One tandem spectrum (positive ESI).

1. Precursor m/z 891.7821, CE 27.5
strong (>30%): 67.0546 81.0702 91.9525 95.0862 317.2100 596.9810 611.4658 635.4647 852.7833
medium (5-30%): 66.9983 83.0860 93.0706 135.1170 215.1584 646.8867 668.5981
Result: Tentative composition C55H104NO7+. The selected precursor is its M+1 isotope peak. The spectrum may be mixed. Elutes at 1094 s.

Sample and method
Sample origin: Mus musculus
Mass spectrometer: Thermo Q Exactive Orbitrap
Treatment: dimethyl fumarate
Medium: control diet
Material: blood plasma
This injection: diet: ctrl; sample source: Plasma; chromatography: Reversed phase; Thermo Acclaim C30 (150 x 2.1mm,3um)
Study: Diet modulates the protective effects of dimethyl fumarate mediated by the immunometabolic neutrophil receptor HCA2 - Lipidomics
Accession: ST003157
